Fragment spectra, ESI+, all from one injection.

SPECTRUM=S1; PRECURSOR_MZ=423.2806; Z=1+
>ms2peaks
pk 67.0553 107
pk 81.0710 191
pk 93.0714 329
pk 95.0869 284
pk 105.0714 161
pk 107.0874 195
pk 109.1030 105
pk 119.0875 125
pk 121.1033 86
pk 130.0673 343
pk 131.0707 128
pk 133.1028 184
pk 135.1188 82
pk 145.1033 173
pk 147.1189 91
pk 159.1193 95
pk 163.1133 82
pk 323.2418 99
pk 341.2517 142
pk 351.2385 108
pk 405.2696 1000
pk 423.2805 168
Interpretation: Neutral losses: H2O to 405.2696. Low-mass fragments fit 81.0710 C6H9+, 67.0553 C5H7+. No confident formula. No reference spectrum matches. It comes off at 357 s.

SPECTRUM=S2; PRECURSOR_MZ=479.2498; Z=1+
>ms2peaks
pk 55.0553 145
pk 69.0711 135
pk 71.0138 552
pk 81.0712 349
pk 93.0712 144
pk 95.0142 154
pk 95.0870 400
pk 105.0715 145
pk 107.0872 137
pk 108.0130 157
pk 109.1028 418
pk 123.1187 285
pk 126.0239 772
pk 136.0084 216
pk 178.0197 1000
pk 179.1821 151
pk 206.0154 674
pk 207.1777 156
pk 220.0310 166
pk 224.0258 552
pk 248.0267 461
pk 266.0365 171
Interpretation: Low-mass fragments fit 93.0712 C7H9+, 71.0138 C3H3O2+, 69.0711 C5H9+, 55.0553 C4H7+. No confident formula. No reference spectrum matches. It comes off at 361 s.

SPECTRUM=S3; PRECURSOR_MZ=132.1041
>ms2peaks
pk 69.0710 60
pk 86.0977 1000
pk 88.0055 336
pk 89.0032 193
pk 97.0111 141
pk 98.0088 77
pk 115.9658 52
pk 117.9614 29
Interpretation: Neutral losses: CH2O2 to 86.0977. Low-mass fragments fit 86.0977 C5H12N+, 69.0710 C5H9+. Often a marker: 86.0977 (leucine or isoleucine immonium); isomers are possible. No confident formula. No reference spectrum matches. It comes off at 351 s.

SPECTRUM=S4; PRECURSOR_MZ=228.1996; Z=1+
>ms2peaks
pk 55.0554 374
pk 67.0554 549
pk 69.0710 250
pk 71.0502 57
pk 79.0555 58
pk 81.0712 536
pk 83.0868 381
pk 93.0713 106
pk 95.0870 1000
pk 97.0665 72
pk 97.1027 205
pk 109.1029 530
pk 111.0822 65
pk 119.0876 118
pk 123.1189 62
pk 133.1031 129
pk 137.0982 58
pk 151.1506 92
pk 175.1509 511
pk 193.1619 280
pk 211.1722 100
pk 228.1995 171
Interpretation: Neutral losses: H2O + NH3 to 193.1619. No confident formula. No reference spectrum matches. It comes off at 360 s.

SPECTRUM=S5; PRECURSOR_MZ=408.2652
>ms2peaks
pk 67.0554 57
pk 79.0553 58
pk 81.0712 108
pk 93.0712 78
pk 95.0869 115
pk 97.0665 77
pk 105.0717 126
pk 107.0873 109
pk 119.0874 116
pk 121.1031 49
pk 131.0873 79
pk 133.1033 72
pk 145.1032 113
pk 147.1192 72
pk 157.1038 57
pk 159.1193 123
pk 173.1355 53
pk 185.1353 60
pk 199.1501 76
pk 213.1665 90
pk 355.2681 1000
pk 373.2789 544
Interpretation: Low-mass fragments fit 81.0712 C6H9+, 79.0553 C6H7+, 67.0554 C5H7+. No confident formula. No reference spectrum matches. It comes off at 348 s.

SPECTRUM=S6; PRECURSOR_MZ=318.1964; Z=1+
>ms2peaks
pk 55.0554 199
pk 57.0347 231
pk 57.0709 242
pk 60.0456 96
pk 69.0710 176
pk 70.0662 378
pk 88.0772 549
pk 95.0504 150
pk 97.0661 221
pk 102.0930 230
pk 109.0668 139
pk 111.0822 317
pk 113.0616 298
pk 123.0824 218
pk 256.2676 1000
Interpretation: Low-mass fragments fit 95.0504 C6H7O+, 70.0662 C4H8N+, 69.0710 C5H9+, 60.0456 C2H6NO+, 57.0709 C4H9+, 57.0347 C3H5O+, 55.0554 C4H7+. Often a marker: 70.0662 (proline immonium); isomers are possible. No confident formula. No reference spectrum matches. It comes off at 365 s.

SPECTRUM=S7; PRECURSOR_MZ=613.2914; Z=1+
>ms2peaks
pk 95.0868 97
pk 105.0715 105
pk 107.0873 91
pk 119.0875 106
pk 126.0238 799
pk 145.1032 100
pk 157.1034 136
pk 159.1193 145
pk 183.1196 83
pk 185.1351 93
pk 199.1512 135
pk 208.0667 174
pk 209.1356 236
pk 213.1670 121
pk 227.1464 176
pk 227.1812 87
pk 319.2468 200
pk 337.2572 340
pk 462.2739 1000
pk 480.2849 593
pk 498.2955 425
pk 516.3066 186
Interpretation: No confident formula. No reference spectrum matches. It comes off at 346 s.

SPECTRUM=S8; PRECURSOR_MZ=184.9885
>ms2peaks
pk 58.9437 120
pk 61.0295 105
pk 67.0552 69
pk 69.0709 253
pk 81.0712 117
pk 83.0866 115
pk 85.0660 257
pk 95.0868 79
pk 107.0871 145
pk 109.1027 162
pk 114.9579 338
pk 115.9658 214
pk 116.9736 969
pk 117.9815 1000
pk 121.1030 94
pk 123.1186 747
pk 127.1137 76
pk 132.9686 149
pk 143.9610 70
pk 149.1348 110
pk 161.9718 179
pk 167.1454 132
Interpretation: Likely inorganic or metal-containing ion. This scan alone may not settle the call. (p = 0.78). It comes off at 349 s.

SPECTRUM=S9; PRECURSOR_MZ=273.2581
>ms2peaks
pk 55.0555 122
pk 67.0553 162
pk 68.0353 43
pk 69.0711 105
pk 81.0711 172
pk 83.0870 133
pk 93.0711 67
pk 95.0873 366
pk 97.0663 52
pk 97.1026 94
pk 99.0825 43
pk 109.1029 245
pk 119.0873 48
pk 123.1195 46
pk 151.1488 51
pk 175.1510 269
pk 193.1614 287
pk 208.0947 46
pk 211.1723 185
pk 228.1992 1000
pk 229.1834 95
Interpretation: Neutral losses: C2H7N to 228.1992. Low-mass fragments fit 151.1488 C11H19+, 93.0711 C7H9+, 81.0711 C6H9+, 69.0711 C5H9+, 67.0553 C5H7+, 55.0555 C4H7+. No confident formula. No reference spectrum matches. It comes off at 361 s.

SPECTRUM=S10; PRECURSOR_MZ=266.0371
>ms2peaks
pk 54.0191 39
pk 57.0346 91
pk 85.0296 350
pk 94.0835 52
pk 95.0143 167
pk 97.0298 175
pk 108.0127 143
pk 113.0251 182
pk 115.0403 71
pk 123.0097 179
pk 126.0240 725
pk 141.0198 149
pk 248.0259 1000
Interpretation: Neutral losses: H2O to 248.0259. Low-mass fragments fit 57.0346 C3H5O+. No confident formula. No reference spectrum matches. It comes off at 362 s.

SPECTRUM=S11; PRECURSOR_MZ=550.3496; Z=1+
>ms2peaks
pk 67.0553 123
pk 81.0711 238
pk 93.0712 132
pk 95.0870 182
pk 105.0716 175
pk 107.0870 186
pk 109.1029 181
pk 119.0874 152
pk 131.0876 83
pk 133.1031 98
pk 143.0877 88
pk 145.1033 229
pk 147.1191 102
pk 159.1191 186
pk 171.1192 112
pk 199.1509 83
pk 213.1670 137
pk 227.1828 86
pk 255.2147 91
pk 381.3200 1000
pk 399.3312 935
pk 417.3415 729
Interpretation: Low-mass fragments fit 81.0711 C6H9+, 67.0553 C5H7+. No confident formula. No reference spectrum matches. It comes off at 350 s.

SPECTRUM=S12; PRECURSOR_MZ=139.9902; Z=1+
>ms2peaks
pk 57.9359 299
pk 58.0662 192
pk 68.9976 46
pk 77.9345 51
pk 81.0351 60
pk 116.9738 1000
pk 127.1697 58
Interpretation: Likely inorganic or metal-containing ion. (p = 0.80). It comes off at 364 s.

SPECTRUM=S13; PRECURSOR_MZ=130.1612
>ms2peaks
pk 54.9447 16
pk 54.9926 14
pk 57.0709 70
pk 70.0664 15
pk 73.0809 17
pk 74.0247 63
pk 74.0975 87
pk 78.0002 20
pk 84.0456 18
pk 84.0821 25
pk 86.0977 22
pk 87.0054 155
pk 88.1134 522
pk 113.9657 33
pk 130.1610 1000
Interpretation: Neutral losses: C3H6 to 88.1134, C4H8 to 74.0975. Low-mass fragments fit 74.0975 C4H12N+, 57.0709 C4H9+. No confident formula. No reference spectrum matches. It comes off at 354 s.

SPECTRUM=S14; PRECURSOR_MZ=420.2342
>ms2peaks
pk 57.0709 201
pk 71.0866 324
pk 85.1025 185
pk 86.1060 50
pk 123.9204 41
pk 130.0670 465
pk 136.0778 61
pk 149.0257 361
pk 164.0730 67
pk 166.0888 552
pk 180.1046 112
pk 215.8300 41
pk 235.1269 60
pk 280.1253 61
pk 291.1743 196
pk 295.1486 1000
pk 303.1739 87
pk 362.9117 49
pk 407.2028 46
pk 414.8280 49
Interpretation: Low-mass fragments fit 71.0866 C5H11+, 57.0709 C4H9+. No confident formula. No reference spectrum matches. It comes off at 353 s.

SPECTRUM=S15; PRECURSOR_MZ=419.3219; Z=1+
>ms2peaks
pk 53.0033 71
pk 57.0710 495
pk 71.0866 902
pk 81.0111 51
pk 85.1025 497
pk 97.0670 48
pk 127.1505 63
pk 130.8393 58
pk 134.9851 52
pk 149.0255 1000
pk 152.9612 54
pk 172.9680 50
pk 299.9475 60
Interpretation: Low-mass fragments fit 85.1025 C6H13+, 71.0866 C5H11+, 57.0710 C4H9+. No confident formula. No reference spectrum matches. It comes off at 348 s.

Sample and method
Organism or sample type: Mus musculus
Instrument: Q Exactive
Title: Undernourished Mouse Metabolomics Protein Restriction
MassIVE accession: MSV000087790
